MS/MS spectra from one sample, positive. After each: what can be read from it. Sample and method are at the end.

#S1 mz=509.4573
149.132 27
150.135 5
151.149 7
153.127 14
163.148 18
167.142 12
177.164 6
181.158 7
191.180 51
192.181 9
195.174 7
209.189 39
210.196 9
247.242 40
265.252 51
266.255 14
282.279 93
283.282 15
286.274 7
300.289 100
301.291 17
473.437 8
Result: The ion is C32H61O4+. Class: Fatty Acyls. Observed at 7.2 min.
Peak assignments: 149.132 = C11H17+ | 151.149 = C11H19+ | 153.127 = C10H17O+ | 163.148 = C12H19+ | 167.142 = C11H19O+ | 177.164 = C13H21+ | 181.158 = C12H21O+ | 191.180 = C14H23+ | 195.174 = C13H23O+ | 209.189 = C14H25O+ | 247.242 = C18H31+ | 265.252 = C18H33O+

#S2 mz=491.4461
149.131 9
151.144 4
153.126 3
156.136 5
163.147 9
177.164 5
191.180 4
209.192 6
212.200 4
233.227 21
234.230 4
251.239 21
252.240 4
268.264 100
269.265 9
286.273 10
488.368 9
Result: Tentative composition C32H59O3+. Another ion of the same compound would help confirm this. Some main peaks are unassigned, so the spectrum may be mixed. Observed at 7.2 min.

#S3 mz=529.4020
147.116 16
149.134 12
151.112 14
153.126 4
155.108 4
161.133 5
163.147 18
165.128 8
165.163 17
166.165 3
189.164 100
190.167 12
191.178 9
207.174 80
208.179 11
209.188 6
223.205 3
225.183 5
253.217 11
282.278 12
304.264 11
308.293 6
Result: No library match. No formula scored well. Small ions: 163.147 C12H19+, 147.116 C11H15+. Observed at 7.3 min.

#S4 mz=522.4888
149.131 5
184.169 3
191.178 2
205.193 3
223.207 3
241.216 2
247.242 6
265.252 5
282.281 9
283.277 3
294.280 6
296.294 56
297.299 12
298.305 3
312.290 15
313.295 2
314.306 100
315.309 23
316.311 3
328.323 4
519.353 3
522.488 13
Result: Tentative composition C33H64NO3+. A better scan would help confirm this. Observed at 7.3 min.
Peak assignments: 247.242 = C18H31+ | 265.252 = C18H33O+ | 296.294 = C19H38NO+ | 314.306 = C19H40NO2+ | 522.488 = precursor

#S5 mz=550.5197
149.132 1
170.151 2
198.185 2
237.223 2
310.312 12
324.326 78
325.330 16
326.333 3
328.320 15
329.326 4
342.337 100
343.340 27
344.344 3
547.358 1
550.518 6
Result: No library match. Formula candidates: C35H68NO3+ (score 0.84, explains 57%). Top candidate: [M+H]+ of C35H67NO3. Assuming C35H68NO3+: assigned ions: 342.337 C21H44NO2+, 328.320 C20H42NO2+, 324.326 C21H42NO+. Observed at 7.3 min.

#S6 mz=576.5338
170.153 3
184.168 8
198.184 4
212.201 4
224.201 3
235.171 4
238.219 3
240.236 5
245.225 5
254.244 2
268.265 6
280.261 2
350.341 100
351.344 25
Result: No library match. Formula candidates: C37H70NO3+ (score 0.23, explains 36%). Observed at 7.5 min.

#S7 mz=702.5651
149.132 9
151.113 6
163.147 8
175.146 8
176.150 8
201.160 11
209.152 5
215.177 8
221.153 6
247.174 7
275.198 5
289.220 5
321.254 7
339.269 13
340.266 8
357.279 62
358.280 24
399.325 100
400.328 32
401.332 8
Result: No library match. No formula scored well. Small ions: 163.147 C12H19+, 149.132 C11H17+. Observed at 7.6 min.

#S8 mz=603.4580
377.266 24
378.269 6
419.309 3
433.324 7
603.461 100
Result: Likely formula C35H64O6 ([M+Na]+, ion C35H64NaO6+). Class: Fatty Acyls. A better scan would help confirm this. Observed at 7.7 min.
Peak assignments: 377.266 = C21H38NaO4+ | 603.461 = precursor
Structure candidates for C35H64O6 [M+Na]+, most likely first: Corossoline, CCCCCCCCCCCCC(O)C1CCC(C(O)CCCCC(O)CCCCCCCC2=CC(C)OC2=O)O1: 6% | Giganin, CCCCCCCCCCCCCCC(O)C(O)CCC=CCCC(O)CCCCCC(O)CC1=CC(C)OC1=O: 4% | Murisolin, CCCCCCCCCCCCC(O)C1CCC(C(O)CCCCCCCCCCC(O)CC2=CC(C)OC2=O)O1: 3% | something else: 87%

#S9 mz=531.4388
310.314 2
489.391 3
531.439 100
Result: Tentative composition C32H60NaO4+. A better scan would help confirm this. Observed at 7.8 min.
Peak assignments: 489.391 = C29H54NaO4+ (loss of C3H6) | 531.439 = precursor
Structure candidates for C32H60O4 [M+Na]+, most likely first: 10-undecanoyloxyhenicos-11-enoic acid, CCCCCCCCCC=CC(CCCCCCCCC(=O)O)OC(=O)CCCCCCCCCC: 29% | something else: 71%

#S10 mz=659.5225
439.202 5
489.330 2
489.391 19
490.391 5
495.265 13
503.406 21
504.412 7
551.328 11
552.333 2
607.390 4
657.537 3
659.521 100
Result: Tentative composition C39H72NaO6+. A better scan would help confirm this. Observed at 7.8 min.

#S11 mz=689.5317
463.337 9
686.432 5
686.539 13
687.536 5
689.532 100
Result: Likely inorganic or metal-containing ion. Observed at 7.9 min.

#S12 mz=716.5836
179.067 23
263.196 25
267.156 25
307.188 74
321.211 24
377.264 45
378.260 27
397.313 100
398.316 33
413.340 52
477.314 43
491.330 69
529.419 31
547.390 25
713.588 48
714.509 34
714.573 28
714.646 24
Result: Tentative composition C44H78NO6+. A better scan would help confirm this. Observed at 7.9 min.

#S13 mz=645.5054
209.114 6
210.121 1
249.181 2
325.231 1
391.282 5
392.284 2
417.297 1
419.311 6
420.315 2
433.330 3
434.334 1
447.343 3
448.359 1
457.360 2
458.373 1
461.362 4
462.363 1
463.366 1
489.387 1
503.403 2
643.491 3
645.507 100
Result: Tentative composition C38H70NaO6+. A better scan would help confirm this. Observed at 8.0 min.
Peak assignments: 209.114 = C10H18NaO3+ | 391.282 = C22H40NaO4+ | 417.297 = C24H42NaO4+ | 419.311 = C24H44NaO4+ | 433.330 = C27H45O4+ | 447.343 = C26H48NaO4+ | 461.362 = C29H49O4+ | 645.507 = precursor

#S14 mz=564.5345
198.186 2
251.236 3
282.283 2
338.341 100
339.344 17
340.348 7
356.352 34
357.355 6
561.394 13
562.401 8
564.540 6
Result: Tentative composition C36H70NO3+. Observed at 8.0 min.
Peak assignments: 338.341 = C22H44NO+ | 356.352 = C22H46NO2+ | 564.540 = precursor

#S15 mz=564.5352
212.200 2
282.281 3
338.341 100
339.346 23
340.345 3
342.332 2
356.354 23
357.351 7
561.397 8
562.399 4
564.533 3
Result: Tentative composition C36H70NO3+. Observed at 8.1 min.
Peak assignments: 338.341 = C22H44NO+ | 564.533 = precursor

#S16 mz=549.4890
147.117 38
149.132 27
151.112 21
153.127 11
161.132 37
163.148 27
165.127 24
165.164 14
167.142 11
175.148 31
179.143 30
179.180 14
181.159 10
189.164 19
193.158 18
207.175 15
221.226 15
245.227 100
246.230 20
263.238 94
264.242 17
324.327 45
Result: The ion is C35H65O4+. Observed at 8.1 min.
Peak assignments: 147.117 = C11H15+ | 149.132 = C11H17+ | 151.112 = C10H15O+ | 153.127 = C10H17O+ | 161.132 = C12H17+ | 163.148 = C12H19+ | 165.127 = C11H17O+ | 165.164 = C12H21+ | 175.148 = C13H19+ | 179.143 = C12H19O+ | 181.159 = C12H21O+ | 189.164 = C14H21+ | 193.158 = C13H21O+ | 221.226 = C16H29+

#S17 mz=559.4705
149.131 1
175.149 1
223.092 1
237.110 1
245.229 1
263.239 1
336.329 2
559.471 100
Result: Tentative composition C34H64NaO4+. A better scan would help confirm this. Observed at 8.3 min.

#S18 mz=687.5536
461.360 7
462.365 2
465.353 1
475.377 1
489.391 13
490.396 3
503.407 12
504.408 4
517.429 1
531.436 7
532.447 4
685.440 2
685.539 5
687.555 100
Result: Tentative composition C41H76NaO6+. A better scan would help confirm this. Observed at 8.3 min.
Peak assignments: 465.353 = C26H50NaO5+ | 475.377 = C30H51O4+ | 531.436 = C32H60NaO4+ | 687.555 = precursor

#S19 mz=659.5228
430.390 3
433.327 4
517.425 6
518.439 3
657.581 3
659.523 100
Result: Tentative composition C39H72NaO6+. A better scan would help confirm this. Observed at 8.3 min.
Peak assignments: 433.327 = C25H46NaO4+ | 517.425 = C33H57O4+ | 659.523 = precursor

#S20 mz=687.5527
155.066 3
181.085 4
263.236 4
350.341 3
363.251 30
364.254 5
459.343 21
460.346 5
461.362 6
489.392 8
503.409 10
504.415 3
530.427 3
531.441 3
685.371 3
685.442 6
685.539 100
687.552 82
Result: Tentative composition C41H76NaO6+. A better scan would help confirm this. Observed at 8.4 min.

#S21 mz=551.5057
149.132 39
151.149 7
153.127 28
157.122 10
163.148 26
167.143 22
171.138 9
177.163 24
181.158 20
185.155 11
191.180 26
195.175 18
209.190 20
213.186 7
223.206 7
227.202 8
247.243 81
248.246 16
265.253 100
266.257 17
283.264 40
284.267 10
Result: The ion is C35H67O4+. Observed at 8.5 min.

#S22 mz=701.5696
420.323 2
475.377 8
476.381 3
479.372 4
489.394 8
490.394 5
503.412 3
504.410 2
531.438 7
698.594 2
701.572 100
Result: Tentative composition C44H77O6+. A better scan would help confirm this. Observed at 8.6 min.
Peak assignments: 420.323 = C26H44O4+• | 475.377 = C30H51O4+ | 479.372 = C29H51O5+ | 489.394 = C31H53O4+ | 531.438 = C34H59O4+ | 701.572 = precursor

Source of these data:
Instrument: maXis
Method: LC-MS/MS, maXis Q-ToF, positive mode
Run type: standard
Material: synthetic acyl ester mixture with fatty acid C14:1
Project: Synthetic mixtures of acyl esters
Accession: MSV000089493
